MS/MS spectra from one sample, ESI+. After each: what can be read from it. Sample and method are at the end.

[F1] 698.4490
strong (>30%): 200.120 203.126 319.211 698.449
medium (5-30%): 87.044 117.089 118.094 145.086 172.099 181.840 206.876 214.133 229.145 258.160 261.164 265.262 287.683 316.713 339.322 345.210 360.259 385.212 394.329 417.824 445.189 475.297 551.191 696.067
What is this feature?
Small ions: 145.086 C7H13O3+, 87.044 C4H7O2+. No confident formula. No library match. Retention time: 9.9 min.

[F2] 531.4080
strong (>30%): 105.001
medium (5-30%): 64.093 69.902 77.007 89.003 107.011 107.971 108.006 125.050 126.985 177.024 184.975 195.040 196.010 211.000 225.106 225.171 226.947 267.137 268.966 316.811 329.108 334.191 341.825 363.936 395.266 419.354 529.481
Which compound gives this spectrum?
Ion formula probably C30H59O5S+. Likely class: Carboxylic acids and derivatives. Confidence 0.89. Retention time: 11.0 min.
Fragment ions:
- 105.001 = C3H5O2S+
- 126.985 = C5H3O2S+
Structure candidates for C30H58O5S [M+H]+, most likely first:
- Didodecyl 3,3'-sulphinylbispropionate, CCCCCCCCCCCCOC(=O)CC[S+]([O-])CCC(=O)OCCCCCCCCCCCC (0.38)
- CCCCCCCCCCCCOC(=O)CCSCC(O)C(=O)OCCCCCCCCCCCC (0.03)
- other (0.59)

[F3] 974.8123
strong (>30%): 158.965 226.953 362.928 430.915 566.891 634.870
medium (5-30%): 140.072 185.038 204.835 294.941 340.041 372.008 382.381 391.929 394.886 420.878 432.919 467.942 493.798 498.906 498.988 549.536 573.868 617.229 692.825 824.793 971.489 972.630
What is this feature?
Ion formula probably C63H108NO6+. Much of the strong signal is not assigned to this ion. Retention time: 13.2 min.

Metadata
Organism: Mus musculus
Mass spectrometer: maXis
Preparation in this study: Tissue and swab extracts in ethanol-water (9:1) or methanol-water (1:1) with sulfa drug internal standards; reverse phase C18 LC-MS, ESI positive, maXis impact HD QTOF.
Sample: method: extraction methanol-water (1:1); C18 positive ESI; extract: methanol-water (1:1); sex: female; health: healthy; genotype: germ free
Title: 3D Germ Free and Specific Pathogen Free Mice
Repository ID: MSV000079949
